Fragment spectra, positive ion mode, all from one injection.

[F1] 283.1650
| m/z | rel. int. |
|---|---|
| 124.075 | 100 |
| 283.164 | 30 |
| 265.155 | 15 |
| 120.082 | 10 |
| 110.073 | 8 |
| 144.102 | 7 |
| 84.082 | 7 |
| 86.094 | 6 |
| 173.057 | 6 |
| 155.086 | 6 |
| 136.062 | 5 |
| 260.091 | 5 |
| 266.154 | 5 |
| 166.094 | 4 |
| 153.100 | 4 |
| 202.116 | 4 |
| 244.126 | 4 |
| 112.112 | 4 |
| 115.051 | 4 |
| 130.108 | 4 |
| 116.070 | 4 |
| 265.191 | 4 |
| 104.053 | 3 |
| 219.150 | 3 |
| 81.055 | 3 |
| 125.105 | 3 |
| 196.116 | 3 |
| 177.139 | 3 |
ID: Ion formula probably C14H23N2O4+. tR 1.2 min.
Peaks: 124.075 C7H10NO+ loss of C7H13NO3 | 144.102 C7H14NO2+ loss of C7H9NO2 | 155.086 C12H11+ loss of C2H12N2O4 | 265.155 C14H21N2O3+ loss of H2O | 283.164 C14H23N2O4+ (precursor)

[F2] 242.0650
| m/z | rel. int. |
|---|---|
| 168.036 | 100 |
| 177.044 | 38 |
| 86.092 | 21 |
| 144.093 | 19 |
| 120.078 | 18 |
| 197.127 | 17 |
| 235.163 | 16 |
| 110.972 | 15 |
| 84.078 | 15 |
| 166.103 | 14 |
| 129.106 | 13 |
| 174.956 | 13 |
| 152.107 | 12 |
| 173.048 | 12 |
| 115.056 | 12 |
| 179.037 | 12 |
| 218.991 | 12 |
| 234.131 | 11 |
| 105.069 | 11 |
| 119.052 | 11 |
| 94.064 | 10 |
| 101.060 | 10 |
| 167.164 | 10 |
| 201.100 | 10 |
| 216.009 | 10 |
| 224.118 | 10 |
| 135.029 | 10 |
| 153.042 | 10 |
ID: Unassigned. tR 1.3 min.

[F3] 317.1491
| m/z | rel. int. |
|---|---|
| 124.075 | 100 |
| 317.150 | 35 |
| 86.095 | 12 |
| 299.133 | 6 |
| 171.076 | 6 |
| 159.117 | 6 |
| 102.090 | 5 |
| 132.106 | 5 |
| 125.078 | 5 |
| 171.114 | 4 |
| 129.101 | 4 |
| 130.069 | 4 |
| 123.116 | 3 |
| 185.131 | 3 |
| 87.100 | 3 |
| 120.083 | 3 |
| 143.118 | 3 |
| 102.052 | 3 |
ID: Ion C17H21N2O4+, likely [M+H]+ of C17H20N2O4; structure open. tR 1.9 min.
Peaks: 86.095 C5H12N+ | 124.075 C7H10NO+ loss of C10H11NO3 | 159.117 C12H15+ loss of C5H6N2O4 | 171.076 C7H11N2O3+ loss of C10H10O | 317.150 C17H21N2O4+ (precursor)

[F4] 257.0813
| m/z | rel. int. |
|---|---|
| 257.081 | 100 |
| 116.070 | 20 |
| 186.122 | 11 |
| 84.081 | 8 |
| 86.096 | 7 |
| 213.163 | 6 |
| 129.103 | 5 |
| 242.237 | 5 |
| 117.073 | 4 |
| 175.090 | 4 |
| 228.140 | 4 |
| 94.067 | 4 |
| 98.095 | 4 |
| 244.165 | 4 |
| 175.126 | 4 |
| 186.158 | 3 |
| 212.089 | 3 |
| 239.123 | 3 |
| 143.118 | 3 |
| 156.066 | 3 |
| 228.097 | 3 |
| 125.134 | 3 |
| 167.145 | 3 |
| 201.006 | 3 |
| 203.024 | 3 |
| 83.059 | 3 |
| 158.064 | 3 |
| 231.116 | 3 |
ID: Low-mass fragments fit 129.103 C6H13N2O+, 116.070 C5H10NO2+, 86.096 C5H12N+, 84.081 C5H10N+. tR 1.9 min.

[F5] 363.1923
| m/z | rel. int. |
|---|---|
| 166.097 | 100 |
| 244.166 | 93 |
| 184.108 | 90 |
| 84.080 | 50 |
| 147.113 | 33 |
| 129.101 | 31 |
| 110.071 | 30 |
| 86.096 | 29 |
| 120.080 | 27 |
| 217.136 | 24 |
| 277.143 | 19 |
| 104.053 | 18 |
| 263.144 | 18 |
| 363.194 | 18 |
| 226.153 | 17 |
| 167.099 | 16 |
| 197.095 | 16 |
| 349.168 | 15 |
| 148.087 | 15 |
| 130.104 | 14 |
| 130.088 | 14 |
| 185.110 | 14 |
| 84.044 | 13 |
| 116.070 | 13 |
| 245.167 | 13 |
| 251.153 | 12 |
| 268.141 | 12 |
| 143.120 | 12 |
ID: Low-mass fragments fit 166.097 C8H12N3O+, 147.113 C6H15N2O2+, 116.070 C5H10NO2+, 110.071 C5H8N3+, 86.096 C5H12N+, 84.080 C5H10N+, 84.044 C4H6NO+. tR 2.2 min.

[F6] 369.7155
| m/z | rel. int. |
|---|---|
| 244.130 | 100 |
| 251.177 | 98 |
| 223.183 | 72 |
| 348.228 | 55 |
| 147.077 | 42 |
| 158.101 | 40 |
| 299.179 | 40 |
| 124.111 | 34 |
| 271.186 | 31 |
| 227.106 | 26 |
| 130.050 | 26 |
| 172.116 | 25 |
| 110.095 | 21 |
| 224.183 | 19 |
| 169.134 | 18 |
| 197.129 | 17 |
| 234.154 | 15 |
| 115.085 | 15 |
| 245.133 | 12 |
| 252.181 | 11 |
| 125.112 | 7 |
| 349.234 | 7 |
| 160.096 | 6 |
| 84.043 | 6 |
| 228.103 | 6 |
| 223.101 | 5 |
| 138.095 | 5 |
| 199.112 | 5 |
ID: Low-mass fragments fit 169.134 C9H17N2O+, 130.050 C5H8NO3+. tR 3.1 min.

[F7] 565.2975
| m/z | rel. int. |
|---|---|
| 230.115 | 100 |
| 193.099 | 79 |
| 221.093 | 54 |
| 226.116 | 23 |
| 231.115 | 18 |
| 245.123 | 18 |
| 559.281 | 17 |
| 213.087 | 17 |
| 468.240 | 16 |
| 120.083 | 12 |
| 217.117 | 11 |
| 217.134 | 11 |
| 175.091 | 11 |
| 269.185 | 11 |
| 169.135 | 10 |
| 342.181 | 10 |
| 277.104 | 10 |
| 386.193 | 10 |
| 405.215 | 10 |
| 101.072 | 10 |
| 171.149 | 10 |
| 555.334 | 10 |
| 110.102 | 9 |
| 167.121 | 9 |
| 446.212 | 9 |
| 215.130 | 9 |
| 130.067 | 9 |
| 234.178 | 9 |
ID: Low-mass fragments fit 171.149 C9H19N2O+. tR 3.2 min.

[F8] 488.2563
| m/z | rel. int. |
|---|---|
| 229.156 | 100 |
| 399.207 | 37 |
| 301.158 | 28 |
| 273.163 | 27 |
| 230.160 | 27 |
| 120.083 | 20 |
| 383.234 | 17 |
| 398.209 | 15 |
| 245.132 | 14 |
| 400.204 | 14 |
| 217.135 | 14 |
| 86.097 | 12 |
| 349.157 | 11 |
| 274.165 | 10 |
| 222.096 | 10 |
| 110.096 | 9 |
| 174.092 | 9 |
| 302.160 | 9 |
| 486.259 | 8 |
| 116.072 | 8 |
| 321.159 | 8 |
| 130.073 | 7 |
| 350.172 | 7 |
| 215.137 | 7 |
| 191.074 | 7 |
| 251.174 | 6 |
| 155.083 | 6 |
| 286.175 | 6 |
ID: Low-mass fragments fit 110.096 C7H12N+, 86.097 C5H12N+. tR 3.2 min.

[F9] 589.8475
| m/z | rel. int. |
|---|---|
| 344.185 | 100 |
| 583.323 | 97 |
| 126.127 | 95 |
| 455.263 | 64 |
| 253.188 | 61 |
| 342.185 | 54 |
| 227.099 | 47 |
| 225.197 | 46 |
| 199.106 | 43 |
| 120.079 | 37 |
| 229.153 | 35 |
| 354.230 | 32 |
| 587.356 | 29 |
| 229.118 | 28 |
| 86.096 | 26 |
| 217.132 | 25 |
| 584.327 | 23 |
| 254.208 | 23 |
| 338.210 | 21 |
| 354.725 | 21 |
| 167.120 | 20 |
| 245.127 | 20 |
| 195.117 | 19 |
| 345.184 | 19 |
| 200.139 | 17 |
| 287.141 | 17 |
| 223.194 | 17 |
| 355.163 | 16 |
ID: Low-mass fragments fit 126.127 C8H16N+, 86.096 C5H12N+. tR 3.3 min.

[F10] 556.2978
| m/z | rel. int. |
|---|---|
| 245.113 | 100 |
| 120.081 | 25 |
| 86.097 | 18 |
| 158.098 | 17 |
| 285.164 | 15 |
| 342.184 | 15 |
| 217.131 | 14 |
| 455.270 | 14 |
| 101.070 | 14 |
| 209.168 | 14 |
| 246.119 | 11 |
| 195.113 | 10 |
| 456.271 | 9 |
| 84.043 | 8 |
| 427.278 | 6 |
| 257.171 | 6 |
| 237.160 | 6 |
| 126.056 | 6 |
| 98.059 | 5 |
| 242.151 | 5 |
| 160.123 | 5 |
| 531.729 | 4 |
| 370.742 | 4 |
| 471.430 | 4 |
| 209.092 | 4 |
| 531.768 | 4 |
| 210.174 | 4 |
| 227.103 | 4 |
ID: Low-mass fragments fit 101.070 C4H9N2O+, 86.097 C5H12N+. tR 3.3 min.

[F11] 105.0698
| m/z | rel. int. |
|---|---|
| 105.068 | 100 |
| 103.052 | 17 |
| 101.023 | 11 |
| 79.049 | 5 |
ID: Ion formula C8H9+; adduct and structure open. tR 5.3 min.

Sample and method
Study organism: Homo sapiens
Acquired on: maXis
Setting: anaerobic
Extract: SPE, 100% methanol elution
Method: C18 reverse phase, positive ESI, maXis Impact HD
Material: culture supernatant
Medium: brain heart infusion broth
Strain: Fusobacterium nucleatum subsp. animalis F0419
Dataset: HMP cultures full set
